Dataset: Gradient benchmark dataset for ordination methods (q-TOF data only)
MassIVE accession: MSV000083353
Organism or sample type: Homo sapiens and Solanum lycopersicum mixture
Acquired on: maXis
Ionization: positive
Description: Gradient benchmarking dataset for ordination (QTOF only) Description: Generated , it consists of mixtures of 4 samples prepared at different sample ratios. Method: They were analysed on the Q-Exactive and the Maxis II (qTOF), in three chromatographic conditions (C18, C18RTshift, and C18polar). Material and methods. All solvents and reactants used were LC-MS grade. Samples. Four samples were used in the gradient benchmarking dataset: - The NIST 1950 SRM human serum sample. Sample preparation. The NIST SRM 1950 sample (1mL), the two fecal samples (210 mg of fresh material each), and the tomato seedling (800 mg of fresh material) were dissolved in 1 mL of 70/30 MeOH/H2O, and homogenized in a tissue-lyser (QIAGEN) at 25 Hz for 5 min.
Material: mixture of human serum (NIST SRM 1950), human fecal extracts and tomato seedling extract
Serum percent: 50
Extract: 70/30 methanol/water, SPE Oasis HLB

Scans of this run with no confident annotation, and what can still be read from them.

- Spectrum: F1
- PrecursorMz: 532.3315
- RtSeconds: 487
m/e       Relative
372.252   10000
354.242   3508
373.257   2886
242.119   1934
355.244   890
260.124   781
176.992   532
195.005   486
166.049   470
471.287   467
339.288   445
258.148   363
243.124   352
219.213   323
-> Ion formula probably C28H47NNaO7+. A better scan would help confirm this. Confidence 0.74.
Peak assignments: 372.252 C21H35NNaO3+; 339.288 C19H40NaO3+; 242.119 C15H16NO2+; 166.049 C8H8NO3+

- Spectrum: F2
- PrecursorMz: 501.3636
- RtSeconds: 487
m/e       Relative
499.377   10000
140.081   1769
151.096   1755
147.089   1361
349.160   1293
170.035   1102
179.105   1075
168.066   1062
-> By mass alone: 168.066 C8H10NO3+, 151.096 C6H15O4+. No formula scored well. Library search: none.

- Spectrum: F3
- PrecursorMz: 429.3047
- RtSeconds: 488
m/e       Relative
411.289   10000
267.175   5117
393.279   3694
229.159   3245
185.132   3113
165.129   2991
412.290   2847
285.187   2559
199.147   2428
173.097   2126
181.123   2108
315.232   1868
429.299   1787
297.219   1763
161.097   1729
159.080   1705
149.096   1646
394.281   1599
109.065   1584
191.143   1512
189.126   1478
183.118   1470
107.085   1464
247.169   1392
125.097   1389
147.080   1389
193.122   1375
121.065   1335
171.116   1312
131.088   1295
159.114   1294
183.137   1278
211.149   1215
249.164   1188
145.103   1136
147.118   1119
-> Likely formula C27H40O4 ([M+H]+, ion C27H41O4+). Confidence 0.88.
Peak assignments: 429.299 C27H41O4+ precursor; 411.289 C27H39O3+ (H2O lost); 393.279 C27H37O2+ (2 H2O lost); 315.232 C21H31O2+; 267.175 C19H23O+; 247.169 C16H23O2+; 229.159 C16H21O+; 199.147 C15H19+; 193.122 C12H17O2+; 191.143 C13H19O+; 185.132 C14H17+; 181.123 C11H17O2+; 171.116 C13H15+; 161.097 C11H13O+; 159.080 C11H11O+; 149.096 C10H13O+; 147.118 C11H15+; 147.080 C10H11O+; 125.097 C8H13O+; 121.065 C8H9O+; 109.065 C7H9O+; 107.085 C8H11+

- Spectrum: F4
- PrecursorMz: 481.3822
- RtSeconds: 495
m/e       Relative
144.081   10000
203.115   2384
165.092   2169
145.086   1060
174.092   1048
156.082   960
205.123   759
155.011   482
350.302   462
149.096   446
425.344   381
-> Ion formula probably C31H49N2O2+. Confidence 0.72.
Peak assignments: 205.123 C13H17O2+; 174.092 C11H12NO+; 165.092 C10H13O2+; 156.082 C11H10N+; 149.096 C10H13O+; 144.081 C10H10N+

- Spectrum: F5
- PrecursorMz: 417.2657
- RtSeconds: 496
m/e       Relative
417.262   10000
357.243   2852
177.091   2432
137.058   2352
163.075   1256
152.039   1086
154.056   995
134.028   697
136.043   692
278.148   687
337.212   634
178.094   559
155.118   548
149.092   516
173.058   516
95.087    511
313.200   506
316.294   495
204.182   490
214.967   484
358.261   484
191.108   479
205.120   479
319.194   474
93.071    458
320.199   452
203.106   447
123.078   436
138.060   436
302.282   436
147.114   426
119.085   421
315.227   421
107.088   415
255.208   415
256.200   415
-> Ion formula probably C23H38NaO5+. A better scan would help confirm this. Confidence 0.88.
Peak assignments: 417.262 C23H38NaO5+ precursor; 357.243 C23H33O3+ (H5NaO2 lost); 320.199 C19H28O4+•; 313.200 C17H29O5+; 205.120 C11H18NaO2+; 203.106 C13H15O2+; 177.091 C11H13O2+; 173.058 C9H10NaO2+; 163.075 C10H11O2+; 137.058 C6H10NaO2+; 123.078 C6H12NaO+; 93.071 C7H9+

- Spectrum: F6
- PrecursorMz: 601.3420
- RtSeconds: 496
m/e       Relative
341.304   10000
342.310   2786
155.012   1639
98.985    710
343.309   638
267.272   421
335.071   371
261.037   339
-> Likely the lipid LPI 18:0 (C27H53O12P, [M+H]+). A better scan would help confirm this. Confidence 0.71.
Peak assignments: 341.304 C21H41O3+

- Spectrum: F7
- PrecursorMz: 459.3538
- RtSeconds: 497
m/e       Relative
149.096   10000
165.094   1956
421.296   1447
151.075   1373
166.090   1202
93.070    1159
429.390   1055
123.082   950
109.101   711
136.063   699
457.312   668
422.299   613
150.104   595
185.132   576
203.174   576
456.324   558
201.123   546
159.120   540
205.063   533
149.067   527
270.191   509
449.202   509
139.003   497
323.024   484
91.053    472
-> By mass alone: 149.096 C10H13O+, 109.101 C8H13+, 93.070 C7H9+. Candidate ion formulas, none certain: C26H51O4S+ 0.09. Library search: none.

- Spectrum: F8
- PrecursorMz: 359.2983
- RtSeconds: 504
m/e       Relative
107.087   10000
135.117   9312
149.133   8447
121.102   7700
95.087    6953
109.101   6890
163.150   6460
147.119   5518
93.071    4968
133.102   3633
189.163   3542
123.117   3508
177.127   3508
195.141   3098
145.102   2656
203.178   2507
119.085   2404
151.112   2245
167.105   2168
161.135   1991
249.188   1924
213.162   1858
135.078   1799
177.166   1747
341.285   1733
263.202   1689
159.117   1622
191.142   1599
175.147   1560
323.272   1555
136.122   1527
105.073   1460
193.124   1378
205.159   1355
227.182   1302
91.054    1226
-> Precursor loses H2O to 341.285. By mass alone: 159.117 C12H15+, 151.112 C10H15O+, 135.117 C10H15+, 123.117 C9H15+, 109.101 C8H13+. No formula scored well. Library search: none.

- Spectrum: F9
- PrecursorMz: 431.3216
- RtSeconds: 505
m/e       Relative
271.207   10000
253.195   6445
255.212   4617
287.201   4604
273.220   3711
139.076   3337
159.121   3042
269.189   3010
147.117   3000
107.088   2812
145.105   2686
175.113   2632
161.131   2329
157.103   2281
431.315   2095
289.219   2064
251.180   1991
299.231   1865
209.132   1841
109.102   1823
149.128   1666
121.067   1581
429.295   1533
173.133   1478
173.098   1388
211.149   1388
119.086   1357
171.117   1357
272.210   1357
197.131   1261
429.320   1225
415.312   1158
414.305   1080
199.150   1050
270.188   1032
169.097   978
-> Likely formula C27H42O4 ([M+H]+, ion C27H43O4+).

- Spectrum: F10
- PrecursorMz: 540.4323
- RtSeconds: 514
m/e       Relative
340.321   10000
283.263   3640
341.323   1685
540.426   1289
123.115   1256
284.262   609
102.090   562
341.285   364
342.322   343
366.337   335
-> Likely formula C31H57NO6 ([M+H]+, ion C31H58NO6+). Class: Fatty Acyls. Confidence 0.81.
Chance of each structure for C31H57NO6 [M+H]+: CCCCCCCCCCCCCCCC(=O)OCCN1C(C)(C)CC(OC(=O)CCC(=O)O)CC1(C)C (in silico), p=0.23; something else, p=0.77
Peak assignments: 540.426 C31H58NO6+ precursor; 340.321 C21H42NO2+; 283.263 C18H35O2+

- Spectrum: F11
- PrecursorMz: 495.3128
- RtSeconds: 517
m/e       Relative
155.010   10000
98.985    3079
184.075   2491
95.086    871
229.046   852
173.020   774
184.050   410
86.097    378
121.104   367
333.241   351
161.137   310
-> Likely formula C24H47O8P ([M+H]+, ion C24H48O8P+). Class: Glycerophospholipids. A better scan would help confirm this. Confidence 0.93.
Peak assignments: 173.020 C3H10O6P+; 155.010 C3H8O5P+; 98.985 H4O4P+; 95.086 C7H11+

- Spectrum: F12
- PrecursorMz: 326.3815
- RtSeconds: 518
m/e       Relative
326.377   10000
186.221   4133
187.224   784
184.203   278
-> [M]+ of C22H48N; probably Didecyl-dimethylammonium, CCCCCCCCCC[N+](C)(C)CCCCCCCCCC or a near isomer. Class: Organonitrogen compounds. A better scan would help confirm this. Confidence 0.76.
Chance of each structure for C22H48N [M]+: Didecyl-dimethylammonium, CCCCCCCCCC[N+](C)(C)CCCCCCCCCC, p=0.76; something else, p=0.24
Peak assignments: 326.377 C22H48N+ precursor; 186.221 C12H28N+

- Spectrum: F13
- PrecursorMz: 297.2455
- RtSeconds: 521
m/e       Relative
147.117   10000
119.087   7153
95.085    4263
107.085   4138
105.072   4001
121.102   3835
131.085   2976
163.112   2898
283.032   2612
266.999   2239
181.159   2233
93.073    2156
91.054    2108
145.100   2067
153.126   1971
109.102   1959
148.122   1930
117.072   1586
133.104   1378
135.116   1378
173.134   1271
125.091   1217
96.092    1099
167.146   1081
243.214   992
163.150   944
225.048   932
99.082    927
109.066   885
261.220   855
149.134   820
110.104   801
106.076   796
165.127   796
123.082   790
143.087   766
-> Ion formula probably C18H33O3+. A better scan would help confirm this.

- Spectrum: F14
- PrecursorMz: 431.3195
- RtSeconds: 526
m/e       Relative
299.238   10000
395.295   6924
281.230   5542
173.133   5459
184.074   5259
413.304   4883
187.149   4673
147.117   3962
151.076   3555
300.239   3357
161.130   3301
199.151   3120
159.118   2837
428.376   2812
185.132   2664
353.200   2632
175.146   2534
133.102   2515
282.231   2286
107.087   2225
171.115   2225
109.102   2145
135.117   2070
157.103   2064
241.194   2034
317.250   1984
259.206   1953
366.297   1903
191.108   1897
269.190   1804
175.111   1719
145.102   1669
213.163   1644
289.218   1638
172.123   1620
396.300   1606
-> Precursor loses 2 H2O to 395.295. By mass alone: 151.076 C9H11O2+, 147.117 C11H15+, 135.117 C10H15+, 133.102 C10H13+. No formula scored well. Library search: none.

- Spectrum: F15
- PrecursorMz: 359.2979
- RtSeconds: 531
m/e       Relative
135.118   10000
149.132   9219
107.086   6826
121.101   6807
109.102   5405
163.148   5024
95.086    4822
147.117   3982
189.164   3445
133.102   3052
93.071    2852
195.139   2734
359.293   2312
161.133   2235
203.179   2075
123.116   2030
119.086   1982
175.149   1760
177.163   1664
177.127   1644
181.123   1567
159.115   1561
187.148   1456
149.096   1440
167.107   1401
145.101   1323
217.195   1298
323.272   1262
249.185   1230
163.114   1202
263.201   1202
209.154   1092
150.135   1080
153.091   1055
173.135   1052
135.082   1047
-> [M+H-H2O]+ of C24H40O3; a weak lead is Lithocholic acid, CC(CCC(=O)O)C1CCC2C3CCC4CC(O)CCC4(C)C3CCC12C or something close to it. Class: Steroids and steroid derivatives. Confidence 0.54.
Chance of each structure for C24H40O3 [M+H-H2O]+: Lithocholic acid, CC(CCC(=O)O)C1CCC2C3CCC4CC(O)CCC4(C)C3CCC12C, p=0.48; CC(CCC(=O)O)C1CCC2C3CCC4CCCC(O)C4(C)C3CCC12C, p=0.04; CC(CCC1CCC2C3CCC4CC(O)CCC4(C)C3CCC12C)C(=O)O, p=0.03; something else, p=0.45
Peak assignments: 359.293 C24H39O2+ precursor; 263.201 C17H27O2+ (C7H12 lost); 249.185 C16H25O2+; 217.195 C16H25+; 209.154 C13H21O2+; 203.179 C15H23+; 195.139 C12H19O2+; 189.164 C14H21+; 187.148 C14H19+; 181.123 C11H17O2+; 177.163 C13H21+; 177.127 C12H17O+; 175.149 C13H19+; 167.107 C10H15O2+; 163.148 C12H19+; 161.133 C12H17+; 153.091 C9H13O2+; 149.132 C11H17+; 149.096 C10H13O+; 147.117 C11H15+; 145.101 C11H13+; 135.118 C10H15+; 121.101 C9H13+; 119.086 C9H11+; 109.102 C8H13+; 107.086 C8H11+; 95.086 C7H11+; 93.071 C7H9+

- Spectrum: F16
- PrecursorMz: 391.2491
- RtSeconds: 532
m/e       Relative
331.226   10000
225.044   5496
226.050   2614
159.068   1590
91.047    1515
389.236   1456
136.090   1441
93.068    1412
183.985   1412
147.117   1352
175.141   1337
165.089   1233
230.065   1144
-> Precursor loses C2H4O2 to 331.226. By mass alone: 147.117 C11H15+. No formula scored well. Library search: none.
